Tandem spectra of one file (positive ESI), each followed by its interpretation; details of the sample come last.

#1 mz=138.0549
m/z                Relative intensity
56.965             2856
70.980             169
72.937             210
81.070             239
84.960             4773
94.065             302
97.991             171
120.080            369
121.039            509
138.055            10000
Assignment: Ion formula C7H8NO2+; adduct and structure open. A better scan would help confirm this. It comes off at 71 s.

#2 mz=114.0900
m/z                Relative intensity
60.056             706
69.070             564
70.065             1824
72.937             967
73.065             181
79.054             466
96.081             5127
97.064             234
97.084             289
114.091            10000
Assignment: Neutral losses: H2O to 96.081. C6H12NO+; most likely C6H11NO as [M+H]+. No structure assigned. It comes off at 74 s.
Ranked candidates for C6H11NO [M+H]+: Caprolactam, OC1=NCCCCC1, p=14% | not listed, p=86%

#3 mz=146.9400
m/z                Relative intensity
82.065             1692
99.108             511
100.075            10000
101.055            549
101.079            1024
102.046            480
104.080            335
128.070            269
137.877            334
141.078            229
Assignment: Formula: undetermined. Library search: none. It comes off at 74 s.

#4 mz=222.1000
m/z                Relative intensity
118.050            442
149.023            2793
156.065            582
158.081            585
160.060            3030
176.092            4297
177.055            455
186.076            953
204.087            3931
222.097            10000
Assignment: By mass alone: 156.065 C7H10NO3+. Formula: undetermined. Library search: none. It comes off at 76 s.

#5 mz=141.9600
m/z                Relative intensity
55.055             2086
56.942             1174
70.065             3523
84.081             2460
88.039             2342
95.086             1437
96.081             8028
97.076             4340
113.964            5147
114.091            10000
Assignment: Formula: undetermined. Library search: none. It comes off at 82 s.

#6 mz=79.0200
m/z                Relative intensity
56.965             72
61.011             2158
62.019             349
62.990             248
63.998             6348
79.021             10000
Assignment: Ion formula C2H7OS+; adduct and structure open. It comes off at 83 s.
Ranked candidates for C2H6OS [M+H]+: Dimethyl sulfoxide, C[S+](C)[O-], p=15% | 2-Mercaptoethanol, OCCS, p=7% | methylsulfanyloxymethane, COSC, p=4% | C=S(C)O, p=4% | 1-sulfanylethanol, CC(O)S, p=4% | not listed, p=66%

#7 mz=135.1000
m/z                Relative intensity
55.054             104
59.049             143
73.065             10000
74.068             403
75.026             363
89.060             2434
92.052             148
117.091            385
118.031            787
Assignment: C6H15O3+; most likely C6H14O3 as [M+H]+. No structure assigned. Class: Organooxygen compounds. It comes off at 85 s.
Ranked candidates for C6H14O3 [M+H]+: 2-(2-Ethoxyethoxy)ethanol, CCOCCOCCO, p=22% | not listed, p=78%

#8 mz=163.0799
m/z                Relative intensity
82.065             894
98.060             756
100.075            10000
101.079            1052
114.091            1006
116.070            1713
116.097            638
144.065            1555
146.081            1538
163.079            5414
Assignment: Formula: undetermined. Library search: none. It comes off at 86 s.

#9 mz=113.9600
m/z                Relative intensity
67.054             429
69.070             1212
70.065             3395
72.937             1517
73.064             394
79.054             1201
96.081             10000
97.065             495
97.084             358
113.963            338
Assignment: Formula: undetermined. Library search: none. It comes off at 86 s.

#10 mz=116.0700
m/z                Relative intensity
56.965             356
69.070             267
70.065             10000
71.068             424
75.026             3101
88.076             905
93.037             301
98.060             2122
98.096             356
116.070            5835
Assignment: Neutral losses: H2O to 98.060, CH2O2 to 70.065. Tentatively Proline, O=C(O)C1CCCN1 (C5H9NO2, [M+H]+). It comes off at 87 s.
Ranked candidates for C5H9NO2 [M+H]+: Proline, O=C(O)C1CCCN1, p=67% | not listed, p=33%

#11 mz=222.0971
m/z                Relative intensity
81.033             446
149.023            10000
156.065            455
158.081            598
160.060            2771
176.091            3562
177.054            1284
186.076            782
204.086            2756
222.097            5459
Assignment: Neutral losses: H2O to 204.086, CH2O2 to 176.091. C8H16NO6+; most likely C8H15NO6 as [M+H]+. No structure assigned. It comes off at 87 s.

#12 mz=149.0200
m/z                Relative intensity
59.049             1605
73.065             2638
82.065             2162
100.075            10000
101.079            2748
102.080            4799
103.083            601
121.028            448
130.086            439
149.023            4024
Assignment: Formula: undetermined. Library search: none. It comes off at 88 s.

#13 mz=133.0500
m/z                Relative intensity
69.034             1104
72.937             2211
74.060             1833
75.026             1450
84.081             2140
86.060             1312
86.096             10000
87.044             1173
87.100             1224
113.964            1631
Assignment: Neutral losses: CH2O2 to 87.044, CH2O2 + H2O to 69.034. By mass alone: 87.044 C4H7O2+, 69.034 C4H5O+. Formula: undetermined. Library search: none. It comes off at 89 s.

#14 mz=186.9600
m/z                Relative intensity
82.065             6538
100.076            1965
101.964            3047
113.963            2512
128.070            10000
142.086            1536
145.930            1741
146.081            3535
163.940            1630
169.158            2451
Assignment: Likely inorganic or metal-containing ion. A better scan would help confirm this. It comes off at 90 s.

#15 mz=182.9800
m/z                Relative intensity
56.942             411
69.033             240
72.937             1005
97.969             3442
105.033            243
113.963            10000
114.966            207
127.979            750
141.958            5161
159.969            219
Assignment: Likely inorganic or metal-containing ion. It comes off at 90 s.

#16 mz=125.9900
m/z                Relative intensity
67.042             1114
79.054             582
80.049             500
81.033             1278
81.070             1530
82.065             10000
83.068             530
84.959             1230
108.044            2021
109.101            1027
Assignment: Formula: undetermined. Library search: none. It comes off at 91 s.

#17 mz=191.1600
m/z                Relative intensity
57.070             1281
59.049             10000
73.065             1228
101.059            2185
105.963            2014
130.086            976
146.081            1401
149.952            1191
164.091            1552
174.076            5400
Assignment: Formula: undetermined. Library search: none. It comes off at 91 s.

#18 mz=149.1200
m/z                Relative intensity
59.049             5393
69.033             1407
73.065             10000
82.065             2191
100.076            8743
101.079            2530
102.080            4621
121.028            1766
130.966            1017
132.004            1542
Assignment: By mass alone: 82.065 C5H8N+. Formula: undetermined. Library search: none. It comes off at 91 s.

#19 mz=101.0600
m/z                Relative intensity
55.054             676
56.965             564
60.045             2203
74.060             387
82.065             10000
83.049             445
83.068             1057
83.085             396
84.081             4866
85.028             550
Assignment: By mass alone: 85.028 C4H5O2+, 60.045 C2H6NO+, 55.054 C4H7+. Formula: undetermined. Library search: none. It comes off at 91 s.

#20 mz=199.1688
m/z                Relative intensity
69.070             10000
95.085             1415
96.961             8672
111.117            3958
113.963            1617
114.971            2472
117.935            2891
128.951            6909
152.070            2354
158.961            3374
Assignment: C12H23O2+; most likely C12H22O2 as [M+H]+. No structure assigned. Some main peaks are unassigned, so the spectrum may be mixed. It comes off at 92 s.

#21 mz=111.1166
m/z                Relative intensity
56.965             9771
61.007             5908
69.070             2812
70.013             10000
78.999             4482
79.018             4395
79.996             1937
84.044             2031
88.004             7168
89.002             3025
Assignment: Neutral losses: C3H6 to 69.070. Ion formula probably C8H15+. This ion alone may not settle the call. Some main peaks are unassigned, so the spectrum may be mixed. It comes off at 92 s.

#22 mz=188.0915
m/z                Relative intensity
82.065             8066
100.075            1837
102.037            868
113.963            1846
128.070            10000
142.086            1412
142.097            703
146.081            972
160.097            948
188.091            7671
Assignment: Neutral losses: CH2O2 to 142.086, C2H4O2 to 128.070. C8H14NO4+; most likely C8H13NO4 as [M+H]+. No structure assigned. Class: Carboxylic acids and derivatives. It comes off at 93 s.

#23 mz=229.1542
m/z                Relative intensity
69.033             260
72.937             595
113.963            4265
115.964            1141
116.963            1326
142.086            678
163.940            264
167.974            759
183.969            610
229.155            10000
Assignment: Ion formula C11H21N2O3+; adduct and structure open. A better scan would help confirm this. It comes off at 94 s.

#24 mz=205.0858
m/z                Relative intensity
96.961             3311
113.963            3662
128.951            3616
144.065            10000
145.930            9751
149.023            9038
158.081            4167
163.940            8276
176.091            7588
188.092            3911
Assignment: Neutral losses: C4H8 to 149.023. Ion formula probably C12H13O3+. A better scan would help confirm this. Some main peaks are unassigned, so the spectrum may be mixed. It comes off at 94 s.

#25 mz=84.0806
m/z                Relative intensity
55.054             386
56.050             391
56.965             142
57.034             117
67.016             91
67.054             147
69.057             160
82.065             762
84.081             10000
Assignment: Neutral losses: NH3 to 67.054, C2H4 to 56.050. Ion formula C5H10N+; adduct and structure open. It comes off at 95 s.

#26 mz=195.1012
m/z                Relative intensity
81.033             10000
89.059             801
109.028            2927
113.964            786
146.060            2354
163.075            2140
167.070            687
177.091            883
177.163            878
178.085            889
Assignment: Neutral losses: CH4O to 163.075. C11H15O3+; most likely C11H14O3 as [M+H]+. No structure assigned. It comes off at 95 s.

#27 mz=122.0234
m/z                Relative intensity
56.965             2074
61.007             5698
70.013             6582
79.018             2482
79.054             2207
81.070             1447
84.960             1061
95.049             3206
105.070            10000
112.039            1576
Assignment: Neutral losses: HNCO to 79.018. Ion formula C6H4NO2+; adduct and structure open. Some main peaks are unassigned, so the spectrum may be mixed. It comes off at 97 s.

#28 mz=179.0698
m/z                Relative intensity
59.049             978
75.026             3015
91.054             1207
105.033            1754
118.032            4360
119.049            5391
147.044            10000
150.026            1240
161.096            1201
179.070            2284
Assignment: Neutral losses: CH4O to 147.044, C2H4O2 to 119.049. C10H11O3+; most likely C10H10O3 as [M+H]+. No structure assigned. It comes off at 97 s.

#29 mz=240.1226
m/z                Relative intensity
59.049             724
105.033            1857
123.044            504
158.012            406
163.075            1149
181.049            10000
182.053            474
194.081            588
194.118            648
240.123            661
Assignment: Neutral losses: C3H9N to 181.049. Ion formula C12H18NO4+; adduct and structure open. Class: Carboxylic acids and derivatives. A better scan would help confirm this. It comes off at 97 s.
Ranked candidates for C12H17NO4 [M]+: 3-(3,4-dihydroxyphenyl)-2-(trimethylazaniumyl)propanoate, C[N+](C)(C)C(Cc1ccc(O)c(O)c1)C(=O)[O-], p=36% | not listed, p=64%

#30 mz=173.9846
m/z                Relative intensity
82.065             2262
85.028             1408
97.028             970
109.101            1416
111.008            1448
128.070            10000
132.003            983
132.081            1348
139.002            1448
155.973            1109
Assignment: Likely iron adduct ion: FeC4H8NO3+. A better scan would help confirm this. It comes off at 98 s.

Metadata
Listed for the study as a whole: Bacteria, Fungi
MS platform: Q Exactive Plus
Preparation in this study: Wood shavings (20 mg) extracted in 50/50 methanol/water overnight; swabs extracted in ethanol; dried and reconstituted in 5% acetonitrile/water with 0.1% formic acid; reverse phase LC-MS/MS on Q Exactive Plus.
Sample metadata: material: wood shavings extract; extract: 50% methanol soak; method: reverse phase LC-MS/MS, Q Exactive Plus
Project: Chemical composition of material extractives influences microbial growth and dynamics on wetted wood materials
Keywords: metabolomics, built environment, wood
